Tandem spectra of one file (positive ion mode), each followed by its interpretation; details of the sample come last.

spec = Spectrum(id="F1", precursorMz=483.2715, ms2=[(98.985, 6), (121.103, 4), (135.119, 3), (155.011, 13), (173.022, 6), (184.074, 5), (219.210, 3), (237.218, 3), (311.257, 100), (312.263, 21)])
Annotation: Tentatively the lipid LPG 16:1 (C22H43O9P, [M+H]+). It comes off at 374 s.
Peaks: 98.985 = H4O4P+ | 155.011 = C3H8O5P+ | 173.022 = C3H10O6P+ | 311.257 = C19H35O3+

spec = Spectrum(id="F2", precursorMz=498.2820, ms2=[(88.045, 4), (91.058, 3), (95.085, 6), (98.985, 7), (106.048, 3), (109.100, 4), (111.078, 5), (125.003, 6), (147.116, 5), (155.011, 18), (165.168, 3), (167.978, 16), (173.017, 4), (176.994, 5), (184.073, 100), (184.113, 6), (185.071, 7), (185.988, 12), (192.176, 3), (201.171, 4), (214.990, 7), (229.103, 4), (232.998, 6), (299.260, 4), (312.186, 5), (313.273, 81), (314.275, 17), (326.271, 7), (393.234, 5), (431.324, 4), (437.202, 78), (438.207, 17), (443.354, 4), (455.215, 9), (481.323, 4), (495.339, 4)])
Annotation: Tentatively the lipid LPS 16:0 (C22H44NO9P, [M+H]+). It comes off at 386 s.
Peaks: 95.085 = C7H11+ | 147.116 = C11H15+ | 155.011 = C3H8O5P+ | 176.994 = C5H6O5P+ | 184.073 = C5H15NO4P+ | 313.273 = C19H37O3+

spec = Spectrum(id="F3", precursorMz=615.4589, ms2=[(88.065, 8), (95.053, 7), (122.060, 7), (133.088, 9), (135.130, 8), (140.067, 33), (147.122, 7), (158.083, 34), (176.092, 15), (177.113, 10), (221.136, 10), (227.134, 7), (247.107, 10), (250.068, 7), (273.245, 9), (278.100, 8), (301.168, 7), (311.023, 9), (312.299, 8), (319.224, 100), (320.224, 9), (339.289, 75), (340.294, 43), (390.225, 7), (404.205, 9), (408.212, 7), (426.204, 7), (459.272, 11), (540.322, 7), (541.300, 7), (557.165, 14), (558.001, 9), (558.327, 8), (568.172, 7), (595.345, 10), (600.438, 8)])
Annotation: The ion is C36H64NaO6+. This scan alone may not settle the call. It comes off at 391 s.
Peaks: 319.224 = C18H32NaO3+ | 339.289 = C21H39O3+ | 459.272 = C25H40NaO6+

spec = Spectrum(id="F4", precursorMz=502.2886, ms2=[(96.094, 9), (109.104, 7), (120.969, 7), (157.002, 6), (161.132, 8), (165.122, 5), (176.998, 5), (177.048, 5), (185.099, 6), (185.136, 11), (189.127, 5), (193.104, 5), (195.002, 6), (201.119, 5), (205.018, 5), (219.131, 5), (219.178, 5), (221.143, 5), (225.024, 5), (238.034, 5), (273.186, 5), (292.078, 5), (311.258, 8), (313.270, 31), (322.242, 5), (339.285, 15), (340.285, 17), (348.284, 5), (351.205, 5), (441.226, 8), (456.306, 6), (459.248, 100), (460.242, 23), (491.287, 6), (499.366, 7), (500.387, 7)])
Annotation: Likely the lipid LPE 18:1 (C23H46NO7P, [M+Na]+). It comes off at 397 s.
Peaks: 120.969 = C2H2O4P+ | 157.002 = C4H7NaO3P+ | 161.132 = C12H17+ | 189.127 = C13H17O+ | 195.002 = C3H9NaO6P+ | 311.258 = C19H35O3+ | 339.285 = C19H40NaO3+ | 340.285 = C20H38NO3+ | 351.205 = C18H33NaO3P+ | 459.248 = C21H41NaO7P+ loss of C2H5N | 460.242 = C20H40NNaO7P+ loss of C3H6

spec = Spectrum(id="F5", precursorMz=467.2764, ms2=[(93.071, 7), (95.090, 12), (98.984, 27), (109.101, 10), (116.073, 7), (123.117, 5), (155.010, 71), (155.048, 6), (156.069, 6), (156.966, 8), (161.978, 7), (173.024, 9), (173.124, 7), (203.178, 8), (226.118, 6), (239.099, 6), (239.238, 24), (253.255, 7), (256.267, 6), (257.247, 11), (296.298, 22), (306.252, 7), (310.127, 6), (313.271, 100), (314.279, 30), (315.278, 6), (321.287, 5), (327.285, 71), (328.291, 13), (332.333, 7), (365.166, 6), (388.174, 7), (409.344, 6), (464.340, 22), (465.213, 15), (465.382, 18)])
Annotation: Tentative composition C22H44O8P+. This ion alone may not settle the call. It comes off at 404 s.

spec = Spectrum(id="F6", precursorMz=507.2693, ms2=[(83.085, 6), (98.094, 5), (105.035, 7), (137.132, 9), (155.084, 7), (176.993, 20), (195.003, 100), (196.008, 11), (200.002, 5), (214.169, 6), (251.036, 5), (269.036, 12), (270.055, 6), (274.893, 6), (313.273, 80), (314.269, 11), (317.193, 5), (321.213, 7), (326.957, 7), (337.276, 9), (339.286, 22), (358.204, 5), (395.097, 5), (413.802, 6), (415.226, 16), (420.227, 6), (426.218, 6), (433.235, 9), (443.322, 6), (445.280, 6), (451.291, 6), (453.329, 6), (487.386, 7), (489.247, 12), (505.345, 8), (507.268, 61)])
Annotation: Likely the lipid LPG 16:0 (C22H45O9P, [M+Na]+). It comes off at 405 s.
Peaks: 83.085 = C6H11+ | 137.132 = C10H17+ | 176.993 = C3H7NaO5P+ | 195.003 = C3H9NaO6P+ | 313.273 = C19H37O3+ | 317.193 = C14H30NaO6+ | 339.286 = C19H40NaO3+ | 433.235 = C21H38O7P+ loss of CH7NaO2 | 507.268 = C22H45NaO9P+ (precursor)

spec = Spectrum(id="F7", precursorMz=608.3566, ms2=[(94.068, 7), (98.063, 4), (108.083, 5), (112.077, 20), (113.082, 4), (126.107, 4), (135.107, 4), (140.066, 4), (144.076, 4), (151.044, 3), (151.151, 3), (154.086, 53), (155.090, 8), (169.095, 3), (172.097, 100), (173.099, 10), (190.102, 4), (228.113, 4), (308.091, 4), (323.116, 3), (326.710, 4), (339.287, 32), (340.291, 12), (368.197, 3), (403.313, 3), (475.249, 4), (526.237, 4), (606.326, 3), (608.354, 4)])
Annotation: Fragments with one fitting formula: 172.097 C8H14NO3+, 154.086 C8H12NO2+. No confident formula. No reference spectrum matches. It comes off at 406 s.

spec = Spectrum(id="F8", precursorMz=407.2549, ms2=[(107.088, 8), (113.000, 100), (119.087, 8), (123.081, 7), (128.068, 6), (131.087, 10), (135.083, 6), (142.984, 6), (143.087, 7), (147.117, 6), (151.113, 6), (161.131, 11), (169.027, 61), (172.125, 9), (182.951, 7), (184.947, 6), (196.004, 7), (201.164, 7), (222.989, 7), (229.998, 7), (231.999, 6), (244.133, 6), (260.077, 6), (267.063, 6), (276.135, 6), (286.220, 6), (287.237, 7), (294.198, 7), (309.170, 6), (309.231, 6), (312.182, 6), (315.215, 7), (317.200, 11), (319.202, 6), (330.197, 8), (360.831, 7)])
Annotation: Tentative composition C25H36NaO3+. This ion alone may not settle the call. It comes off at 442 s.
Peaks: 123.081 = C8H11O+ | 147.117 = C11H15+ | 161.131 = C12H17+ | 201.164 = C15H21+ | 287.237 = C20H31O+

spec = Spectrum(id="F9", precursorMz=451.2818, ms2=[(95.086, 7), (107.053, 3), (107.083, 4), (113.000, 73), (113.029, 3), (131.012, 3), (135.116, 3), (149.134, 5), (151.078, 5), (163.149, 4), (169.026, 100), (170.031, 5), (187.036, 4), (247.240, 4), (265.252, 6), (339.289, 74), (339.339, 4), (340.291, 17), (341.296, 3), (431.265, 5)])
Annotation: Tentatively CCCCCCCCC=CCCCCCCCC(=O)OCC(O)COP(=O)(O)OC or a related isomer (C22H43O7P, [M+H]+). It comes off at 452 s.
Structure candidates for C22H43O7P [M+H]+, most likely first: CCCCCCCCC=CCCCCCCCC(=O)OCC(O)COP(=O)(O)OC: 0.63 | CCCCCCCCC=CCCCCCCCC(=O)OC(CO)COP(=O)(O)OC: 0.07 | something else: 0.30
Peaks: 95.086 = C7H11+ | 113.000 = CH6O4P+ | 163.149 = C12H19+ | 169.026 = C4H10O5P+ | 265.252 = C18H33O+ | 339.289 = C21H39O3+

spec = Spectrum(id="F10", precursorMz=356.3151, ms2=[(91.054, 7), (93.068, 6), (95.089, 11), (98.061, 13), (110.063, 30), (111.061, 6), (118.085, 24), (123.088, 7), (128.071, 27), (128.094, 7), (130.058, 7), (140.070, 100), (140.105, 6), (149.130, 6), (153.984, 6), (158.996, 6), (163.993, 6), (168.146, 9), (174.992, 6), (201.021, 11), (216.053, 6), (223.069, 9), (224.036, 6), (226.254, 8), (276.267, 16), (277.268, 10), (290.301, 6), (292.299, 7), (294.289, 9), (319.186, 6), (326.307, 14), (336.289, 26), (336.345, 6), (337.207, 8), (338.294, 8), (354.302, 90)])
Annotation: The ion is C21H42NO3+. It comes off at 481 s.

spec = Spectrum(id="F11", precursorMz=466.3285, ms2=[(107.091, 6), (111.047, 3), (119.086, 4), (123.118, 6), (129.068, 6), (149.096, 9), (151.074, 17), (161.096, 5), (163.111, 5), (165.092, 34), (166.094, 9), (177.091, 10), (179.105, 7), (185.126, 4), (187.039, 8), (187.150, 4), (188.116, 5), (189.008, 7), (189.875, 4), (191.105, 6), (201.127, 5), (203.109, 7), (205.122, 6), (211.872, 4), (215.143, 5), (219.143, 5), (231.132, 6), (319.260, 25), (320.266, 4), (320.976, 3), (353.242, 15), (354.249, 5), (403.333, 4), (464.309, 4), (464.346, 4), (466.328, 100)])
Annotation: The ion is C28H45NNaO3+. This ion alone may not settle the call. It comes off at 495 s.

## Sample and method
Species: Mus musculus
Mass spectrometer: impact
Sample metadata: method: C18 RP-UHPLC, Bruker Maxis Impact, positive ESI; health: healthy; material: caecum tissue; extract: methanol-water (1:1)
Dataset: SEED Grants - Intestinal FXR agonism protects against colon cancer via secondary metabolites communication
